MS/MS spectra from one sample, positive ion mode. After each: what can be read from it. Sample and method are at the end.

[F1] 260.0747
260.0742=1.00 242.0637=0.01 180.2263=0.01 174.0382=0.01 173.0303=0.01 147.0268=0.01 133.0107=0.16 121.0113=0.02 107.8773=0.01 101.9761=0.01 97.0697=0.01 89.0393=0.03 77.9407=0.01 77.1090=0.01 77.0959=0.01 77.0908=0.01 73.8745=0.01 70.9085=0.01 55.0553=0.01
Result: Tentative formulas, best first: C14H14NO2S+ 0.71; C8H15NNaO7+ 0.27. Assuming C14H14NO2S+: assigned ions: 242.0637 C14H12NOS+, 174.0382 C10H8NS+, 147.0268 C9H7S+, 133.0107 C8H5S+, 121.0113 C7H5S+, 89.0393 C7H5+, 55.0553 C4H7+. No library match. The spectrum may be mixed. RT 4.4 min.

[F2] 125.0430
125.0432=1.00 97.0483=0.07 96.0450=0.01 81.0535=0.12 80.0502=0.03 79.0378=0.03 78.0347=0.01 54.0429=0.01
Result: The ion is C6H6NO2+. The selected precursor is its M+1 isotope peak. RT 5.2 min.

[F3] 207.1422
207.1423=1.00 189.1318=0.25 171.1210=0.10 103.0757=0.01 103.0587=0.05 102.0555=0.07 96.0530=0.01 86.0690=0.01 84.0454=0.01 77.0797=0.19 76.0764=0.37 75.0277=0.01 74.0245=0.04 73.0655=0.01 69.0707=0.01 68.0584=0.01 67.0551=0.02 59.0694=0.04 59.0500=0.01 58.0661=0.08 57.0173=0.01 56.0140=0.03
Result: The ion is C9H20NO4+. The selected precursor is its M+1 isotope peak. RT 4.0 min.

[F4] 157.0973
157.0975=0.09[C7H13N2O2+ precursor] 151.9319=0.03 139.0506=0.07 115.0870=1.00[C5H11N2O+ (C2H2O lost)] 114.0923=0.09[C6H12NO+ (HNCO lost)] 113.0906=0.02 111.0555=0.16[C5H7N2O+ (C2H6O lost)] 98.0606=0.73[C5H8NO+ (C2H5NO lost)] 97.0677=0.03 96.0643=0.13 95.0612=0.08[C5H7N2+ (C2H6O2 lost)] 88.1175=0.02 86.0972=0.03 83.0614=0.02 77.0180=0.02 76.9003=0.02 75.0562=0.03 72.0815=0.18[C4H10N+ (C3H3NO2 lost)] 72.0452=0.03 70.0661=0.03 60.0454=0.02 55.0551=0.18[C4H7+ (C3H6N2O2 lost)]
Result: C7H13N2O2+; most likely C7H12N2O2 as [M+H]+. No structure assigned. (p = 0.78). RT 4.9 min.

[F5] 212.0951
212.0953=1.00[C7H18NO4S+ precursor] 168.0688=0.01[C5H14NO3S+ (C2H4O lost)] 123.0114=0.03[C3H7O3S+ (C4H11NO lost)] 90.0920=0.03[C4H12NO+ (C3H6O3S lost)] 88.0766=0.02[C4H10NO+ (C3H8O3S lost)] 72.0816=0.04[C4H10N+ (C3H8O4S lost)] 59.0500=0.01[C3H7O+ (C4H11NO3S lost)] 58.0661=0.04[C3H8N+ (C4H10O4S lost)]
Result: The ion is C7H18NO4S+. Class: Organic sulfonic acids and derivatives. (p = 1.00). RT 5.1 min.
Structure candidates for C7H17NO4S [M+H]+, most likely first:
- 0.30 C[N+](C)(CCO)CCCS(=O)(=O)[O-]
- 0.70 other

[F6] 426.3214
426.3217=0.49[C24H44NO5+ precursor] 391.2836=0.11[C24H39O4+ (H2O + NH3 lost)] 373.2738=0.70[C24H37O3+ (2 H2O + NH3 lost)] 355.2634=1.00[C24H35O2+ (H9NO3 lost)] 337.2534=0.07[C24H33O+ (H11NO4 lost)] 319.2424=0.03 300.3406=0.03 245.1536=0.03 239.1797=0.03 159.1171=0.03 157.1011=0.04 145.1013=0.06[C11H13+] 131.0858=0.04 119.0860=0.06[C9H11+] 107.0861=0.04[C8H11+] 105.0704=0.07[C8H9+] 95.0861=0.04 93.0705=0.05[C7H9+] 91.0548=0.06[C7H7+] 81.0707=0.05[C6H9+] 79.0549=0.05[C6H7+] 67.0551=0.03
Result: Tentatively Muricholic acid, CC(CCC(=O)O)C1CCC2C3C(O)C(O)C4CC(O)CCC4(C)C3CCC12C (C24H40O5, [M+NH4]+). Class: Steroids and steroid derivatives. (p = 0.59). RT 3.6 min.
Structure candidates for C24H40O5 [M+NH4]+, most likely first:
- 0.59 Muricholic acid, CC(CCC(=O)O)C1CCC2C3C(O)C(O)C4CC(O)CCC4(C)C3CCC12C
- 0.05 CC(CCC(=O)O)C1CCC2C3C(O)CC4CC(O)CCC4(C)C3C(O)CC12C
- 0.36 other

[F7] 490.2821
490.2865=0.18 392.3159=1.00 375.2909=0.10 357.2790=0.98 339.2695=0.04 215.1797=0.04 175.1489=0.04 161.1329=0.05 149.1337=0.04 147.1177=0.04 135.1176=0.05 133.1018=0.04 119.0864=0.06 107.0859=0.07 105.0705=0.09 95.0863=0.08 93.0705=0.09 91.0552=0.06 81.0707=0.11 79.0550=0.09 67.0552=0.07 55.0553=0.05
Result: Fragments with one fitting formula: 119.0864 C9H11+, 107.0859 C8H11+, 105.0705 C8H9+, 95.0863 C7H11+, 93.0705 C7H9+, 91.0552 C7H7+, 81.0707 C6H9+, 79.0550 C6H7+, 67.0552 C5H7+, 55.0553 C4H7+. Formula: undetermined. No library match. RT 3.5 min.

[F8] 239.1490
239.1480=0.21[C10H23O6+ precursor] 198.0586=0.04 195.1227=0.04 193.1329=0.01 177.1120=0.08[C8H17O4+ (C2H6O2 lost)] 167.9936=0.01 156.0487=0.01 151.0967=0.05[C6H15O4+ (C4H8O2 lost)] 133.0862=0.58[C6H13O3+ (C4H10O3 lost)] 130.0865=0.01 89.0604=1.00[C4H9O2+ (C6H14O4 lost)] 80.0511=0.01 72.0453=0.03
Result: Likely pentaethylene glycol, OCCOCCOCCOCCOCCO (C10H22O6, [M+H]+). Class: Organooxygen compounds. (p = 0.90). RT 3.6 min.
Structure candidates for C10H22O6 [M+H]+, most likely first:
- 0.90 pentaethylene glycol, OCCOCCOCCOCCOCCO
- 0.10 other

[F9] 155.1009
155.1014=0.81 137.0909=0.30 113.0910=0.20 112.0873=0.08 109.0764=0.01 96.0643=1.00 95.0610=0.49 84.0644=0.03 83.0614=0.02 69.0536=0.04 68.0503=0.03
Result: The ion is C7H12N3O+. The selected precursor is its M+1 isotope peak. RT 4.6 min.

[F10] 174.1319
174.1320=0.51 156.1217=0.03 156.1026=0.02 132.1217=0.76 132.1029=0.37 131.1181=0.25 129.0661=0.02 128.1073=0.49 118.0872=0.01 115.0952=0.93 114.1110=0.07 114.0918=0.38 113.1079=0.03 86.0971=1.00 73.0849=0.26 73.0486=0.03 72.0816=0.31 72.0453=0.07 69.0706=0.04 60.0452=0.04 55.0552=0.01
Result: Likely N-(4-acetamidobutyl)acetamide, CC(=O)NCCCCNC(C)=O (C8H16N2O2, [M+H]+). Class: Carboxylic acids and derivatives. The selected precursor is its M+1 isotope peak. (p = 0.73). RT 3.7 min.

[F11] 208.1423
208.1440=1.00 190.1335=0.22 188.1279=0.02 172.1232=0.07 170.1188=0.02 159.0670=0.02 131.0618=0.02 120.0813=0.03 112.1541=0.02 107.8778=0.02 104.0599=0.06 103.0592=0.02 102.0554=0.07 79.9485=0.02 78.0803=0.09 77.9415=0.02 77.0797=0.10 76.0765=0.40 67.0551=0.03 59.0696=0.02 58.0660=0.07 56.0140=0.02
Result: Fragments with one fitting formula: 76.0765 C3H10NO+, 67.0551 C5H7+, 58.0660 C3H8N+. Formula: undetermined. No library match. RT 4.3 min.

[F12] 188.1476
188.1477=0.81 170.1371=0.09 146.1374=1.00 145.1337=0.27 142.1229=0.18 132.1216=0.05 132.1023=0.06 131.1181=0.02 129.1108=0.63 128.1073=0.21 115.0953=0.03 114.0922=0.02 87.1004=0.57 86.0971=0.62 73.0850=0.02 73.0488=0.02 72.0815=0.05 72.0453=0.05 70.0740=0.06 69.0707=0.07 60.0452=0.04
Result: The ion is C9H19N2O2+. The selected precursor is its M+1 isotope peak. RT 3.5 min.

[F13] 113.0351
113.0350=1.00[C4H5N2O2+ precursor] 96.0086=0.27[C4H2NO2+ (NH3 lost)] 95.0610=0.15 95.0248=0.03[C4H3N2O+ (H2O lost)] 80.9472=0.01 80.9412=0.01 77.9423=0.01 74.1083=0.01 70.0296=0.36[C3H4NO+ (HNCO lost)] 68.0504=0.01
Result: Likely Uracil, O=c1cc[nH]c(=O)[nH]1 (C4H4N2O2, [M+H]+). Class: Diazines. (p = 0.78). RT 5.4 min.
Structure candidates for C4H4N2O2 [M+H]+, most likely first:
- 0.78 Uracil, O=c1cc[nH]c(=O)[nH]1
- 0.22 other

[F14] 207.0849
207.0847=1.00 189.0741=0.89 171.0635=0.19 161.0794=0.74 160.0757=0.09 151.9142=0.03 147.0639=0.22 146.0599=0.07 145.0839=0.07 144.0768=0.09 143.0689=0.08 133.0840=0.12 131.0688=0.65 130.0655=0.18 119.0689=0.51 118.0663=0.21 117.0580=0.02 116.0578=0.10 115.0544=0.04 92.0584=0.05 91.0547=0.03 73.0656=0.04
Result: The ion is C11H12NO3+. The selected precursor is its M+1 isotope peak. RT 5.5 min.

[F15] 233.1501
233.1499=0.38[C10H21N2O4+ precursor] 215.1380=0.10 187.1441=0.23[C9H19N2O2+ (CH2O2 lost)] 169.1340=0.03 132.1020=0.29[C6H14NO2+ (C4H7NO2 lost)] 130.8776=0.01 92.8593=0.02 86.0971=0.43[C5H12N+ (C5H9NO4 lost)] 84.0452=0.02 80.9018=0.02 80.8897=0.02 77.9368=0.01 74.0981=0.01 74.0608=1.00[C3H8NO+ (C7H13NO3 lost)] 69.0708=0.02 63.0039=0.01 57.0343=0.02 56.0503=0.16[C3H6N+ (C7H15NO4 lost)]
Result: C10H21N2O4+; most likely C10H20N2O4 as [M+H]+. No structure assigned. Class: Carboxylic acids and derivatives. (p = 0.99). RT 5.4 min.
Structure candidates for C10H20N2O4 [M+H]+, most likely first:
- 0.30 Threonylleucine, CC(C)CC(NC(=O)C(N)C(C)O)C(=O)O
- 0.10 Thr-Ile, CCC(C)C(NC(=O)C(N)C(C)O)C(=O)O
- 0.60 other

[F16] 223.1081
206.0814=1.00[C11H12NO3+ (NH3 lost)] 191.8866=0.01 188.0708=0.34[C11H10NO2+ (H2O + NH3 lost)] 170.0607=0.05[C11H8NO+ (2 H2O + NH3 lost)] 160.0759=0.33[C10H10NO+ (CH5NO2 lost)] 146.0606=0.05[C9H8NO+ (C2H7NO2 lost)] 144.0818=0.02 143.0728=0.01 142.0659=0.02 132.0809=0.04[C9H10N+ (C2H5NO3 lost)] 130.0654=0.26[C9H8N+ (C2H7NO3 lost)] 118.0655=0.28[C8H8N+ (C3H7NO3 lost)] 117.0578=0.02 115.0547=0.03 107.8734=0.01 101.8826=0.01 91.0555=0.01 77.9399=0.02 76.9579=0.01 76.9253=0.01 53.0307=0.01
Result: Tentatively Indolelactic acid, O=C(O)C(O)Cc1c[nH]c2ccccc12 (C11H11NO3, [M+NH4]+). (p = 0.64). RT 5.5 min.
Structure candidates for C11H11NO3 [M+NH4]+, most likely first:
- 0.64 Indolelactic acid, O=C(O)C(O)Cc1c[nH]c2ccccc12
- 0.04 2-hydroxy-3-(1H-indol-6-yl)propanoic acid, O=C(O)C(O)Cc1ccc2cc[nH]c2c1
- 0.03 2-hydroxy-3-(1H-indol-5-yl)propanoic acid, O=C(O)C(O)Cc1ccc2[nH]ccc2c1
- 0.29 other

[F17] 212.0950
212.0953=1.00[C7H18NO4S+ precursor] 168.0693=0.01[C5H14NO3S+ (C2H4O lost)] 123.0116=0.03[C3H7O3S+ (C4H11NO lost)] 90.0920=0.03[C4H12NO+ (C3H6O3S lost)] 88.0763=0.01[C4H10NO+ (C3H8O3S lost)] 72.0816=0.04[C4H10N+ (C3H8O4S lost)] 70.0660=0.01[C4H8N+ (C3H10O4S lost)] 59.0503=0.01 58.0661=0.05[C3H8N+ (C4H10O4S lost)]
Result: The ion is C7H18NO4S+. Class: Organic sulfonic acids and derivatives. (p = 1.00). RT 4.2 min.
Structure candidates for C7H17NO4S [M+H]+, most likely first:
- 0.30 C[N+](C)(CCO)CCCS(=O)(=O)[O-]
- 0.70 other

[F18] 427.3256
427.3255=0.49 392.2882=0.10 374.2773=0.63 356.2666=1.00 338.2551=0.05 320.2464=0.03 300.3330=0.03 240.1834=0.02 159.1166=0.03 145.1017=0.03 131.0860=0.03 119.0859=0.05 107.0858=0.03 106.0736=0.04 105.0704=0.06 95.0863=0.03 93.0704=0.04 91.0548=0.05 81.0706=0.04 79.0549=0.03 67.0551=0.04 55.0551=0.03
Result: The ion is C24H44NO5+. The selected precursor is its M+1 isotope peak. RT 3.6 min.

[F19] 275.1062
275.1061=1.00[C11H19N2O4S+ precursor] 257.1465=0.02 257.0956=0.69[C11H17N2O3S+ (H2O lost)] 234.0780=0.02 202.0535=0.09[C8H12NO3S+ (C3H7NO lost)] 170.0809=0.15[C8H12NO3+ (C3H7NOS lost)] 156.0479=0.02 146.1178=0.02 142.1231=0.02 132.0480=0.35[C5H10NOS+ (C6H9NO3 lost)] 128.1071=0.07[C7H14NO+ (C4H5NO3S lost)] 116.0710=0.87[C5H10NO2+ (C6H9NO2S lost)] 114.0376=0.94[C5H8NS+ (C6H11NO4 lost)] 99.0142=0.06 87.0269=0.06[C4H7S+ (C7H12N2O4 lost)] 81.0582=0.12 80.0502=0.06[C5H6N+ (C6H13NO4S lost)] 74.0067=0.07[C2H4NS+] 70.0660=0.36[C4H8N+] 68.0504=0.02 58.9959=0.20[C2H3S+] 56.0504=0.05[C3H6N+]
Result: C11H19N2O4S+; most likely C11H18N2O4S as [M+H]+. No structure assigned. Class: Carboxylic acids and derivatives. (p = 0.77). RT 3.9 min.

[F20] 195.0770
195.0765=0.09[C9H11N2O3+ precursor] 154.0980=0.01 125.0713=0.03 123.0795=0.01 120.0447=1.00[C7H6NO+ (C2H5NO2 lost)] 107.8710=0.01 92.0501=0.18[C6H6N+ (C3H5NO3 lost)] 81.0455=0.02 65.0396=0.05[C5H5+ (C4H6N2O3 lost)]
Result: Likely 4-Aminohippuric acid, Nc1ccc(C(=O)NCC(=O)O)cc1 (C9H10N2O3, [M+H]+). Class: Benzene and substituted derivatives. (p = 0.81). RT 5.3 min.
Structure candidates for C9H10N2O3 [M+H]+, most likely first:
- 0.81 4-Aminohippuric acid, Nc1ccc(C(=O)NCC(=O)O)cc1
- 0.19 other

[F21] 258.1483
258.1491=0.79[C16H20NO2+ precursor] 241.1530=0.01 213.0911=1.00[C14H13O2+ (C2H7N lost)] 195.0812=0.02 171.0767=0.02 170.0729=0.07 169.0646=0.04[C12H9O+ (C4H11NO lost)] 167.0856=0.05[C13H11+ (C3H9NO2 lost)] 166.0775=0.02 165.0704=0.10[C13H9+ (C3H11NO2 lost)] 157.0652=0.06[C11H9O+ (C5H11NO lost)] 152.0621=0.12[C12H8+•] 144.0577=0.02 142.0780=0.02 141.0705=0.02 129.0698=0.03 117.9968=0.01 111.8951=0.01 107.0493=0.03 96.0841=0.01 91.0551=0.08[C7H7+ (C9H13NO2 lost)] 77.9376=0.02
Result: Tentative composition C16H20NO2+. (p = 0.79). RT 3.7 min.

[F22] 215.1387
215.1392=0.27[C10H19N2O3+ precursor] 116.0710=1.00[C5H10NO2+ (C5H9NO lost)] 107.8734=0.01 72.0816=0.51[C4H10N+ (C6H9NO3 lost)] 70.0660=0.27[C4H8N+ (C6H11NO3 lost)] 55.0552=0.11[C4H7+ (C6H12N2O3 lost)]
Result: [M+H]+ of C10H18N2O3; a weak lead is Valylproline, CC(C)C(N)C(=O)N1CCCC1C(=O)O or something close to it. Class: Carboxylic acids and derivatives. (p = 0.60). RT 5.0 min.
Structure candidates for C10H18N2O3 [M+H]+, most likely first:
- 0.60 Valylproline, CC(C)C(N)C(=O)N1CCCC1C(=O)O
- 0.40 other

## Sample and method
Sample origin: Homo sapiens
MS platform: Thermo Q Exactive HF hybrid Orbitrap
Material: feces
Time: infancy
Clinical group: peanut allergic
Sample metadata: chromatography: HILIC; SeQuant ZIC-pHILIC (150 x 2.1 mm,5um); allergic infant: Allergic infant
Dataset: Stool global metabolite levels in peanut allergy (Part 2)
